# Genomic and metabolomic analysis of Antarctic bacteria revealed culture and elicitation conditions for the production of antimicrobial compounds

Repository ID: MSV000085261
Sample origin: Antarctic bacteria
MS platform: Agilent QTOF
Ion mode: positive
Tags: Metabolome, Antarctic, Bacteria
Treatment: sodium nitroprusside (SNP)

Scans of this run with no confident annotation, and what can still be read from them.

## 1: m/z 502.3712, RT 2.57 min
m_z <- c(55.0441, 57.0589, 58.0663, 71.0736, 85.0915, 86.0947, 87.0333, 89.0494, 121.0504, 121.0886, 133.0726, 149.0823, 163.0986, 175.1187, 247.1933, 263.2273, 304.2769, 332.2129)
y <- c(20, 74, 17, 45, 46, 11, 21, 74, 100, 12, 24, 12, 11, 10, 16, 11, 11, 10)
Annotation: Best ion formula, uncertain: C27H52NO7+. This scan alone may not settle the call. Much of the strong signal is not assigned to this ion.

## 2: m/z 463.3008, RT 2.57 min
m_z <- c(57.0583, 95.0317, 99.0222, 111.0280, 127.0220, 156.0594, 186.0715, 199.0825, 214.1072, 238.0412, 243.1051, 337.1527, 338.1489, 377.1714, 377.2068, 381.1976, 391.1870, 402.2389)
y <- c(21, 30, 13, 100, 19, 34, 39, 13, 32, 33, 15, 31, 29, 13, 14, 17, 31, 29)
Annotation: Best ion formula, uncertain: C25H44NaO6+. This scan alone may not settle the call.

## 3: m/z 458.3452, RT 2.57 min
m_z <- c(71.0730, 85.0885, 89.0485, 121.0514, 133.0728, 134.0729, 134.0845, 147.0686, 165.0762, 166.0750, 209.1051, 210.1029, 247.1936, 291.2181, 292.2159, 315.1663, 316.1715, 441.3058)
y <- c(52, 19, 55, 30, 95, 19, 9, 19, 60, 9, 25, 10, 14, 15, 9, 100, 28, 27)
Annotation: Best ion formula, uncertain: C25H48NO6+. Another ion of the same compound would help confirm this. Estimated probability 0.59.
Annotated peaks: 165.0762 C6H13O5+; 291.2181 C15H31O5+

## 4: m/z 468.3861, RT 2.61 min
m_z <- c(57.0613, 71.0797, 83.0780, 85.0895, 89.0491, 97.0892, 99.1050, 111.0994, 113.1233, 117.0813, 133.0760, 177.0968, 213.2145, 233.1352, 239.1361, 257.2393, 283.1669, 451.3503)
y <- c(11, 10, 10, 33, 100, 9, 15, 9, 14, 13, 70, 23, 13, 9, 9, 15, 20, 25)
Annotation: Composition C24H54NO7+; not identified further. This scan alone may not settle the call. Much of the strong signal is not assigned to this ion.

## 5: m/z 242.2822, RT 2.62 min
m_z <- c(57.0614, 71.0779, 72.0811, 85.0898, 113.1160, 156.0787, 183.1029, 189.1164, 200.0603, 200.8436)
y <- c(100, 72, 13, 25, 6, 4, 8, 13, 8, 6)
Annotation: Composition C16H36N+; not identified further. This scan alone may not settle the call.

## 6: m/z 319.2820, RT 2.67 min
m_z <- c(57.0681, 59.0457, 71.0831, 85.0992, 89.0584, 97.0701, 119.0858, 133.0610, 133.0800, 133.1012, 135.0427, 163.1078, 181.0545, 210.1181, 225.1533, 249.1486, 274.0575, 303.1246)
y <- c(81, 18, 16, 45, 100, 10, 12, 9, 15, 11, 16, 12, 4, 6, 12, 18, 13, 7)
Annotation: C18H39O4+; most likely C18H38O4 as [M+H]+. No structure assigned. This scan alone may not settle the call. Estimated probability 0.89.
Annotated peaks: 57.0681 C4H9+; 119.0858 C9H11+; 133.1012 C10H13+
Possible structures for C18H38O4 [M+H]+ (probability): Triethylene Glycol Monododecyl Ether, CCCCCCCCCCCCOCCOCCOCCO (29%); 2-[2-[2-(5-methylundecoxy)ethoxy]ethoxy]ethanol, CCCCCCC(C)CCCCOCCOCCOCCO (10%); 2-[2-[2-(5-ethyldecoxy)ethoxy]ethoxy]ethanol, CCCCCC(CC)CCCCOCCOCCOCCO (8%); 2-[2-[2-(6-methylundecoxy)ethoxy]ethoxy]ethanol, CCCCCC(C)CCCCCOCCOCCOCCO (3%); none of these (50%)

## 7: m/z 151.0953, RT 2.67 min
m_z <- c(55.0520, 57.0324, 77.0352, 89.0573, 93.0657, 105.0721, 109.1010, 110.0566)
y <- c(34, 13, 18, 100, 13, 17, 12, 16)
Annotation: Best ion formula, uncertain: C6H15O4+. Much of the strong signal is not assigned to this ion.

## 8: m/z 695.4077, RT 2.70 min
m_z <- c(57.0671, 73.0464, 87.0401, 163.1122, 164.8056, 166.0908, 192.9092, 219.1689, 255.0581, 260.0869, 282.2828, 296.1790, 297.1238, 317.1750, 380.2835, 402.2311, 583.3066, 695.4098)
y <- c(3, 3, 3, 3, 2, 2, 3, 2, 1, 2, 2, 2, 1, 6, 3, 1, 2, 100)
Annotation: Not annotated.

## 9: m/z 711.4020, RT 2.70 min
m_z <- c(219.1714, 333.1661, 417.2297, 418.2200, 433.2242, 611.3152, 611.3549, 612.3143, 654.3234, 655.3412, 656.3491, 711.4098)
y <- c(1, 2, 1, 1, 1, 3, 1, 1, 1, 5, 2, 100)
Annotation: Losses from the precursor: C4H8 to 655.3412. Formula candidates: C36H59N2O12+ (94% of fragment height).

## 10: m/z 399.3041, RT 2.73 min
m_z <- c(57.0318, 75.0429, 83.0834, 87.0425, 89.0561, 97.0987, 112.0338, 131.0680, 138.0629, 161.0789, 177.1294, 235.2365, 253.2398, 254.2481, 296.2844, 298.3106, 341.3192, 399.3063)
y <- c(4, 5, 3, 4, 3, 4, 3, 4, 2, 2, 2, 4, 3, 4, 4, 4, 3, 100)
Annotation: Low-mass fragments fit 87.0425 C4H7O2+, 75.0429 C3H7O2+, 57.0318 C3H5O+.

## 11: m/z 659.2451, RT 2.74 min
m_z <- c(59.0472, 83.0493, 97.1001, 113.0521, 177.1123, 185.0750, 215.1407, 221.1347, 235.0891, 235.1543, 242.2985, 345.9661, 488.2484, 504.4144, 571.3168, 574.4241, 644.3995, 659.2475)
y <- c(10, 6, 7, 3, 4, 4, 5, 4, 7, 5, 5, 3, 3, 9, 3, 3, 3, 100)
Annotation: Low-mass fragments fit 97.1001 C7H13+.

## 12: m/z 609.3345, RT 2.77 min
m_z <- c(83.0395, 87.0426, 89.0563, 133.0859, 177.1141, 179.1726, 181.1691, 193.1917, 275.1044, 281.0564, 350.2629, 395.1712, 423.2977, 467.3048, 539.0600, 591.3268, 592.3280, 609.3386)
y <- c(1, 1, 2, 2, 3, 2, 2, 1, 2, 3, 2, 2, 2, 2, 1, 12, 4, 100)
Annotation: Losses from the precursor: H2O to 591.3268. Low-mass fragments fit 87.0426 C4H7O2+. Formula candidates: C31H49N2O10+ (74% of fragment height).

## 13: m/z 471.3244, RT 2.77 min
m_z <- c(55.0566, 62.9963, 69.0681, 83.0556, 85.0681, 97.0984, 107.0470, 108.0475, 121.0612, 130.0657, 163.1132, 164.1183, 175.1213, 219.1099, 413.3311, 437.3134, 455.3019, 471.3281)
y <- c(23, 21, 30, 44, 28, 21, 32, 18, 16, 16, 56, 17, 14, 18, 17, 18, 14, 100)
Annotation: Low-mass fragments fit 69.0681 C5H9+.

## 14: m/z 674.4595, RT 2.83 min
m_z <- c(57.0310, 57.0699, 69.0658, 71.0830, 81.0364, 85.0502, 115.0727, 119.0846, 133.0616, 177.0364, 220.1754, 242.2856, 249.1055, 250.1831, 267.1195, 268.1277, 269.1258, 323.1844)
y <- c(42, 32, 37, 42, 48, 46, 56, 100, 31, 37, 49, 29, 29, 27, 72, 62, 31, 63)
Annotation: Composition C39H64NO8+; not identified further. This scan alone may not settle the call.

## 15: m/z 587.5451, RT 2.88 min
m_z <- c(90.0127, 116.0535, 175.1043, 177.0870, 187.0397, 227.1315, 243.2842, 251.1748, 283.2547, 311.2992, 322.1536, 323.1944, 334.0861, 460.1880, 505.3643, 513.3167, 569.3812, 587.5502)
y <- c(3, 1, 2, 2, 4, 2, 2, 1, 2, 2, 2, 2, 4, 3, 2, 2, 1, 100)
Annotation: Composition C36H72N2NaO2+; not identified further. Another ion of the same compound would help confirm this.

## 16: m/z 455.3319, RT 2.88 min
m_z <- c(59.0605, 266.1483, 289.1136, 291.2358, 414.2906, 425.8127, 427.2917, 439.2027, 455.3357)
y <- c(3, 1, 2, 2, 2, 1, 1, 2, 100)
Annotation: Best ion formula, uncertain: C24H48NaO6+. This scan alone may not settle the call.

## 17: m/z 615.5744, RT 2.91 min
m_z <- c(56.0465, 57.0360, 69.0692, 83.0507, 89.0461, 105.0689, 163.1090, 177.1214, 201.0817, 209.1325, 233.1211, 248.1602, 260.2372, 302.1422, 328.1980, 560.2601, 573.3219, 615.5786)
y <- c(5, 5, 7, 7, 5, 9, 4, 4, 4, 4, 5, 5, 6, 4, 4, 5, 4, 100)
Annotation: Low-mass fragments fit 69.0692 C5H9+.

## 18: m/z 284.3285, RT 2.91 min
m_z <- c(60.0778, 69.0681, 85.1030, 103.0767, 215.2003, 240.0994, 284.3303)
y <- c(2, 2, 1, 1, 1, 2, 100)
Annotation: Best ion formula, uncertain: C19H42N+.

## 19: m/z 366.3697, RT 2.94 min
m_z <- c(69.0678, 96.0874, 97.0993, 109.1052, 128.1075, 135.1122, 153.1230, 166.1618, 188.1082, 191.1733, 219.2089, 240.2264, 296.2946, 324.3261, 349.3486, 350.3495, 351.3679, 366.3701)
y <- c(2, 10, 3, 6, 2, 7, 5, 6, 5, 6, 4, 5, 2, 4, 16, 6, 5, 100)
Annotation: Low-mass fragments fit 97.0993 C7H13+.

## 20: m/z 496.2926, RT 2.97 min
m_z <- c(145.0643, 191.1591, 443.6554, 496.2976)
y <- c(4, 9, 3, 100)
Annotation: Best ion formula, uncertain: C28H44NNaO3P+. Another ion of the same compound would help confirm this.

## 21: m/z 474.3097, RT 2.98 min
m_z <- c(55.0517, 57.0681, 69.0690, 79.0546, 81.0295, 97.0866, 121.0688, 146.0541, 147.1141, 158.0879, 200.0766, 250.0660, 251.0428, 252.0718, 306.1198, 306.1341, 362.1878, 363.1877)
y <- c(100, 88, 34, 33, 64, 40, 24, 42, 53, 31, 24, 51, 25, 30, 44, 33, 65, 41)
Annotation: Best ion formula, uncertain: C28H45NO3P+. This scan alone may not settle the call. Much of the strong signal is not assigned to this ion.

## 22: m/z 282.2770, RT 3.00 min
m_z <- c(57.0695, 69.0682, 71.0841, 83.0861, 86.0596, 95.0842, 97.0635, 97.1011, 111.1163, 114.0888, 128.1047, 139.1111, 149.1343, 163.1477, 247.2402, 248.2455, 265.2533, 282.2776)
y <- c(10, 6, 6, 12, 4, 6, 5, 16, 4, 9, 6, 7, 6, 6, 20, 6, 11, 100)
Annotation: A weak lead: FA 18:1 amide, C18H35NO, [M+H]+. Estimated probability 0.58.
Annotated peaks: 57.0695 C4H9+; 69.0682 C5H9+; 71.0841 C5H11+; 83.0861 C6H11+; 86.0596 C4H8NO+; 95.0842 C7H11+; 97.0635 C6H9O+; 97.1011 C7H13+; 111.1163 C8H15+; 139.1111 C9H15O+; 247.2402 C18H31+ (loss of H2O + NH3); 265.2533 C18H33O+ (loss of NH3); 282.2776 C18H36NO+ precursor

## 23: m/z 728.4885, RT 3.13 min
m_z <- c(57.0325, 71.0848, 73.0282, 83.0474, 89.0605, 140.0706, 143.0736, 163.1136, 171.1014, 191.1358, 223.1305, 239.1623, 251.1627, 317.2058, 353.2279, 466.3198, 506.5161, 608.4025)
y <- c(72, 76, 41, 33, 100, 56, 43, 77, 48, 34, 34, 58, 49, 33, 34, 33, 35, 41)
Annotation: Low-mass fragments fit 89.0605 C4H9O2+, 73.0282 C3H5O2+, 71.0848 C5H11+, 57.0325 C3H5O+. Often a marker: 89.0605 (polyethylene glycol unit); isomers are possible.

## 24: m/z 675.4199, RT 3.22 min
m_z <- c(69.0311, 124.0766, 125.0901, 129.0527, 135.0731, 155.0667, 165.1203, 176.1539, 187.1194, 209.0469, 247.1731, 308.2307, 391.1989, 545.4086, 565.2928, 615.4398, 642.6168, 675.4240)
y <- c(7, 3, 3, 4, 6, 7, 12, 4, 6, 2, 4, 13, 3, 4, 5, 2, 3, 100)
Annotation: Best ion formula, uncertain: C40H60NaO7+. This scan alone may not settle the call.

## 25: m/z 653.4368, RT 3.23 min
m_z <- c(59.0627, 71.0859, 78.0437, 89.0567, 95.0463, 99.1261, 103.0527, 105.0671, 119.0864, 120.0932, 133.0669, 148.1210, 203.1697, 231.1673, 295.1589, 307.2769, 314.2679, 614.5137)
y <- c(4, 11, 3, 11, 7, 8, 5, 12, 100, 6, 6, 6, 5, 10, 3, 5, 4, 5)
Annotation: Best ion formula, uncertain: C40H61O7+. Another ion of the same compound would help confirm this. Estimated probability 0.70.
Annotated peaks: 71.0859 C5H11+; 103.0527 C8H7+; 119.0864 C9H11+
